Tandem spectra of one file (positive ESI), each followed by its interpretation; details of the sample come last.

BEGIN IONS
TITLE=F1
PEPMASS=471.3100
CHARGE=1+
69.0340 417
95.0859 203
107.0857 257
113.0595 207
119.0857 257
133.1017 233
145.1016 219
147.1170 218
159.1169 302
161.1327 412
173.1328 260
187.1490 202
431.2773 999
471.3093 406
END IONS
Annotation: Assigned ions: 173.1328 C13H17+, 161.1327 C12H17+, 159.1169 C12H15+, 69.0340 C4H5O+. Tentative composition C29H43O5+. Retention 271 s.

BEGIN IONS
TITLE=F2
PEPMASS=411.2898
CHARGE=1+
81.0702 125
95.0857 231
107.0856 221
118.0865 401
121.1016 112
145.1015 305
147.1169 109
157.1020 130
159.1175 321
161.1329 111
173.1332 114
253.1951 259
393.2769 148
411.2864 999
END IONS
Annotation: Low-mass fragments fit 159.1175 C12H15+, 145.1015 C11H13+, 118.0865 C5H12NO2+. Retention 278 s.

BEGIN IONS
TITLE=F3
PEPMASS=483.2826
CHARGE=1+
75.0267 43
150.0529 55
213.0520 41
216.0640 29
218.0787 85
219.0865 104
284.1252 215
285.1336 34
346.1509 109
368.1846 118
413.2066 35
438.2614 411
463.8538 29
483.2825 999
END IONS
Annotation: Precursor loses CH3NO to 438.2614. C26H40N2NaO5+; most likely C26H40N2O5 as [M+Na]+. No structure assigned. Another ion of the same compound would help confirm this. Retention 281 s.

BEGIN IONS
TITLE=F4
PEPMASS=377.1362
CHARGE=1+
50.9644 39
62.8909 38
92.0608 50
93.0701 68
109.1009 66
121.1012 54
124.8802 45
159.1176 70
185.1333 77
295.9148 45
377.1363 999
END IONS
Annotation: Ion formula C21H22NaO5+; adduct and structure open. This scan alone may not settle the call. Retention 284 s.
Ranked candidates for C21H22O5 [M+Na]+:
  isoxanthohumol, COc1cc(O)c(CC=C(C)C)c2c1C(=O)CC(c1ccc(O)cc1)O2 (0.24)
  6-Methyl-8-prenylnaringenin, CC(C)=CCc1c(O)c(C)c(O)c2c1OC(c1ccc(O)cc1)CC2=O (0.04)
  something else (0.72)

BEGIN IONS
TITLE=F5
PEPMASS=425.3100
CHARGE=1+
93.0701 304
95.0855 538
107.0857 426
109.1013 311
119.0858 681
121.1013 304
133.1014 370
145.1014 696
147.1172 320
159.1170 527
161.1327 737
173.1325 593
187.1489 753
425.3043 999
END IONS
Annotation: Tentative formulas, best first: C21H45O8+, score 0.62. If right, neutral C21H44O8, [M+H]+. Under C21H45O8+: assigned ions: 187.1489 C14H19+, 161.1327 C12H17+. Retention 284 s.

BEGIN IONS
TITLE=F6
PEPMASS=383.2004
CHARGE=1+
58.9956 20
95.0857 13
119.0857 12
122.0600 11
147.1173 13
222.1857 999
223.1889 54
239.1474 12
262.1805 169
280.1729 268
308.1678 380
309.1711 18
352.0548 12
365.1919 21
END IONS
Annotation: Precursor loses C2H5NO2 to 308.1678. Tentative composition C19H31N2O4S+. Another ion of the same compound would help confirm this. Retention 285 s.

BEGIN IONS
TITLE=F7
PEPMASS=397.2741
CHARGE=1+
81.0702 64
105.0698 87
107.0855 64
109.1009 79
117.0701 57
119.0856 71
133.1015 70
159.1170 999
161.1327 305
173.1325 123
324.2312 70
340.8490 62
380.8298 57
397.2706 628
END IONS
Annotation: Tentative formulas, best first: C26H37O3+, score 0.90. Under C26H37O3+: fragment formulas: 173.1325 C13H17+, 161.1327 C12H17+, 159.1170 C12H15+, 119.0856 C9H11+, 109.1009 C8H13+, 105.0698 C8H9+. Retention 288 s.

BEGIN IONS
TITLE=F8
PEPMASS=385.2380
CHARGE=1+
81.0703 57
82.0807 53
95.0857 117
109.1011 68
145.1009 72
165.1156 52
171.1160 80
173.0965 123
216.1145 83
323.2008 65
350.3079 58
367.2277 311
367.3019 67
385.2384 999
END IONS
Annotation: Precursor loses H2O to 367.2277. Assigned ions: 367.2277 C24H31O3+, 323.2008 C22H27O2+, 173.0965 C12H13O+, 145.1009 C11H13+, 109.1011 C8H13+, 95.0857 C7H11+. Tentative composition C24H33O4+. Retention 291 s.

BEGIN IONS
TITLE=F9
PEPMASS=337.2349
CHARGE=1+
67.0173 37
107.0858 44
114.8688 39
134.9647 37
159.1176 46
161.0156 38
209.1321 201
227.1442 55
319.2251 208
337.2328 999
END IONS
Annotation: Precursor loses H2O to 319.2251. Low-mass fragments fit 107.0858 C8H11+. Retention 291 s.

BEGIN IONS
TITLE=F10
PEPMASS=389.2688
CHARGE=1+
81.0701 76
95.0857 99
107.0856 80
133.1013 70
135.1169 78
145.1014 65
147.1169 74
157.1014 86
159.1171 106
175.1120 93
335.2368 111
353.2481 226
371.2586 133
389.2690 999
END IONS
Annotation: Precursor loses H2O to 371.2586, 2 H2O to 353.2481, 3 H2O to 335.2368. Peaks explained: 371.2586 C24H35O3+, 353.2481 C24H33O2+, 335.2368 C24H31O+, 159.1171 C12H15+. Likely CC(CCC(=O)O)C1CCC2C3C(O)C(O)C4CC(O)CCC4(C)C3CC(O)C12C or a close isomer (C24H40O6, [M+H-2H2O]+). Likely class: Steroids and steroid derivatives. Retention 294 s.
Ranked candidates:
  3beta,7alpha,12alpha-Trihydroxychol-5-en-24-oic Acid, CC(CCC(=O)O)C1CCC2C3C(O)C=C4CC(O)CCC4(C)C3CC(O)C12C as [M+H-H2O]+ (0.11)
  CC(CCC(=O)O)C1CCC2C3C(O)C(O)C4CC(O)CCC4(C)C3CC(O)C12C as [M+H-2H2O]+ (0.05)
  CC(CCC(=O)O)C1CCC2C3C(=O)C(O)C4CC(O)CCC4(C)C3CCC12C as [M+H-H2O]+ (0.04)
  something else (0.80)

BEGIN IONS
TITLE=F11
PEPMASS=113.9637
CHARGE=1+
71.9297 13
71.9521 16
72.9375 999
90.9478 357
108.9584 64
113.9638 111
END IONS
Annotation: Reads as iron adduct ion (FeC2H4NO+). Retention 296 s.

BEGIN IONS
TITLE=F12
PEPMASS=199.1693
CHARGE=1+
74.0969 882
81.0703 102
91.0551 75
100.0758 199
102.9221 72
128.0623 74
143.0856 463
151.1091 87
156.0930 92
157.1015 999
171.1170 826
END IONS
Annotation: C12H23O2+; most likely C12H22O2 as [M+H]+. No structure assigned. Some main peaks are unassigned, so the spectrum may be mixed. Retention 300 s.

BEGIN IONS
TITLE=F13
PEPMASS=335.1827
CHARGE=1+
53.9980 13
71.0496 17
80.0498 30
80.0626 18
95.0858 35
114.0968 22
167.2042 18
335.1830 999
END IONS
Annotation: Assigned ions: 95.0858 C7H11+, 71.0496 C4H7O+. Tentatively Arteether, CCOC1OC2OC3(C)CCC4C(C)CCC(C1C)C24OO3 (C17H28O5, [M+Na]+). Retention 301 s.

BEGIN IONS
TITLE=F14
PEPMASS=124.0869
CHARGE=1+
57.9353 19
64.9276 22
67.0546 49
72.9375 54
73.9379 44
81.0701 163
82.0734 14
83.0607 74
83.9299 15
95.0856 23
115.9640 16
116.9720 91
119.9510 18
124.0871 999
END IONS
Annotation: Peaks explained: 83.0607 C4H7N2+, 67.0546 C5H7+. Ion formula C6H10N3+; adduct and structure open. Retention 303 s.

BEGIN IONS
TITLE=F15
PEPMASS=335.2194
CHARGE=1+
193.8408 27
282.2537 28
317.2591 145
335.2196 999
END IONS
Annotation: Tentative composition C18H32NaO4+. Retention 304 s.

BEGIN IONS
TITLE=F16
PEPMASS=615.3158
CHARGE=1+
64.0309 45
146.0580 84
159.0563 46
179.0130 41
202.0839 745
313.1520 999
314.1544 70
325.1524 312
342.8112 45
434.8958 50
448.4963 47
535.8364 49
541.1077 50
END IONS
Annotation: Peaks explained: 202.0839 C10H13NNaO2+, 159.0563 C9H7N2O+, 146.0580 C7H9NNaO+. Likely Urobilinogen, CCC1=C(C)C(Cc2[nH]c(Cc3[nH]c(CC4NC(=O)C(C)=C4CC)c(C)c3CCC(=O)O)c(CCC(=O)O)c2C)NC1=O (C33H44N4O6, [M+Na]+). Retention 305 s.
Ranked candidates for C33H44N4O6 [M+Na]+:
  Urobilinogen, CCC1=C(C)C(Cc2[nH]c(Cc3[nH]c(CC4NC(=O)C(C)=C4CC)c(C)c3CCC(=O)O)c(CCC(=O)O)c2C)NC1=O (0.72)
  CCC1=C(C)C(Cc2[nH]c(Cc3[nH]c(CC4NC(=O)C(CC)=C4C)c(C)c3CCC(=O)O)c(CCC(=O)O)c2C)NC1=O (0.08)
  something else (0.20)

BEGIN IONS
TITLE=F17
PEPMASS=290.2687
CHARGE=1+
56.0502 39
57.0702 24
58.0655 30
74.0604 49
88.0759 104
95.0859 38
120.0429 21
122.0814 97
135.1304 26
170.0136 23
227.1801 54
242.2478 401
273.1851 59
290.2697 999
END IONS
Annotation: Assigned ions: 242.2478 C15H32NO+, 122.0814 C4H12NO3+, 88.0759 C4H10NO+. C16H36NO3+; most likely C16H35NO3 as [M+H]+. No structure assigned. Retention 305 s.
Ranked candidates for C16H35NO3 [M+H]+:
  N,N-bis(2-hydroxyethyl)dodecan-1-amine oxide, CCCCCCCCCCCC[N+]([O-])(CCO)CCO (0.49)
  something else (0.51)

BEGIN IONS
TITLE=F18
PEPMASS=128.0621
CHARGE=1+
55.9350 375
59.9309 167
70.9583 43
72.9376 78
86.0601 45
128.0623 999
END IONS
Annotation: Likely inorganic or metal-containing ion. This scan alone may not settle the call. Retention 308 s.

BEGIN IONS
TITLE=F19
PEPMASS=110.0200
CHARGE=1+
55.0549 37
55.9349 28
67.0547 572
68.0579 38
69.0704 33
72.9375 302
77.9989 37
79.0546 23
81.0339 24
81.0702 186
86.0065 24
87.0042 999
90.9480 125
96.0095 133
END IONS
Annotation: Unassigned. Retention 309 s.

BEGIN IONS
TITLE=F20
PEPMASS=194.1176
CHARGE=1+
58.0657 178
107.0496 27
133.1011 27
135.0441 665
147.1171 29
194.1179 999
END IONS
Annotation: Precursor loses C3H9N to 135.0441. Fragments: 135.0441 C8H7O2+, 133.1011 C10H13+, 107.0496 C7H7O+, 58.0657 C3H8N+. Tentatively (4-carboxyphenyl)methyl-trimethylazanium, C[N+](C)(C)Cc1ccc(C(=O)O)cc1 (C11H16NO2, [M]+). Retention 311 s.
Ranked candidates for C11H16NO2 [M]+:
  (4-carboxyphenyl)methyl-trimethylazanium, C[N+](C)(C)Cc1ccc(C(=O)O)cc1 (0.58)
  (3-carboxyphenyl)methyl-trimethylazanium, C[N+](C)(C)Cc1cccc(C(=O)O)c1 (0.06)
  something else (0.36)

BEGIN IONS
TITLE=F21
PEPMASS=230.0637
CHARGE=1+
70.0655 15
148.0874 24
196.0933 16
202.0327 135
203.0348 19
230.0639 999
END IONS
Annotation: Precursor loses C2H4 to 202.0327. Tentative composition C13H12NOS+. Retention 315 s.

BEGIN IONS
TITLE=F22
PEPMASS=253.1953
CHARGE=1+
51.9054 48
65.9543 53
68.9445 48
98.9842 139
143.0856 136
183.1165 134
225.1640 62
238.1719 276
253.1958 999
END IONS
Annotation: Precursor loses C2H4 to 225.1640. Peaks explained: 225.1640 C17H21+, 183.1165 C14H15+, 143.0856 C11H11+. Tentative composition C19H25+. Retention 317 s.

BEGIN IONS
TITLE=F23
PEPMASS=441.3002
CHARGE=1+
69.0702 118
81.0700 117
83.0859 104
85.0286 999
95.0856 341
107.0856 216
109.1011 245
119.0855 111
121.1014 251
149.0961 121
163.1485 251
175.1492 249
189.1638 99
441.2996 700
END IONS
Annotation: C28H41O4+; most likely C28H40O4 as [M+H]+. No structure assigned. This scan alone may not settle the call. Retention 317 s.

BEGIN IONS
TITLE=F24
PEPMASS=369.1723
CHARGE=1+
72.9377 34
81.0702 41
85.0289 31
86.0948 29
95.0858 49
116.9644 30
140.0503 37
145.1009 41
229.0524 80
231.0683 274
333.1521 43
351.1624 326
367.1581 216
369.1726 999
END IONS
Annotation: Reads as iron adduct ion (FeC18H33O4+). Retention 320 s.

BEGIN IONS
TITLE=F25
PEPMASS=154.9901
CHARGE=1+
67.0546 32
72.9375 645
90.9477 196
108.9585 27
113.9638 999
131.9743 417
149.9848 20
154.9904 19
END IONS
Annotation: Likely inorganic or metal-containing ion. Retention 328 s.

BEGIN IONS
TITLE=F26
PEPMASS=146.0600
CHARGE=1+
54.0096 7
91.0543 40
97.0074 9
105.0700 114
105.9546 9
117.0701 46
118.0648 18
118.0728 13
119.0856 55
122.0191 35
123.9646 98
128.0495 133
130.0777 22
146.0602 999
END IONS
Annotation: Precursor loses H2O to 128.0495, CO to 118.0648. Main product ions: 128.0495 C9H6N+, 118.0648 C8H8N+, 91.0543 C7H7+. Ion formula C9H8NO+; adduct and structure open. Retention 328 s.

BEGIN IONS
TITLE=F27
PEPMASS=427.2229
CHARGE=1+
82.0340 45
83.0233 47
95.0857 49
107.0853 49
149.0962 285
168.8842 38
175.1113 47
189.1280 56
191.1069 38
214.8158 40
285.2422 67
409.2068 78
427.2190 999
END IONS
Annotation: Low-mass fragments fit 149.0962 C10H13O+, 107.0853 C8H11+, 95.0857 C7H11+. Retention 330 s.

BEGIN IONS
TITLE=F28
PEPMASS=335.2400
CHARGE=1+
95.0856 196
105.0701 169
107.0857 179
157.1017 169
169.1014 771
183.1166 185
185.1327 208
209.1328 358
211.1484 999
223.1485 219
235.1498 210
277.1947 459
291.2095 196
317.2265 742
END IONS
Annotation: Low-mass fragments fit 107.0857 C8H11+, 105.0701 C8H9+, 95.0856 C7H11+. Retention 331 s.

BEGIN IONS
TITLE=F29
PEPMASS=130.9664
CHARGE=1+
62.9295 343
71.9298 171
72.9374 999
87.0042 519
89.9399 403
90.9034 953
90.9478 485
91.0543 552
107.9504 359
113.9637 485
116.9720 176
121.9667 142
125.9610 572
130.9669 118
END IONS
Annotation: Likely inorganic or metal-containing ion. Retention 333 s.

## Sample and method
Source: Mus musculus
Acquired on: Q Exactive
Method: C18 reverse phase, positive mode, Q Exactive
Treatment: vehicle (borate-buffered saline)
Setting: normal light:dark cycle
Material: feces
Time: day 62
Latitude and longitude as deposited: 40.10 N, 107.25 W
Strain: C57BL/6N
Social defeat: SD
Data set: ONR Primary - Stool
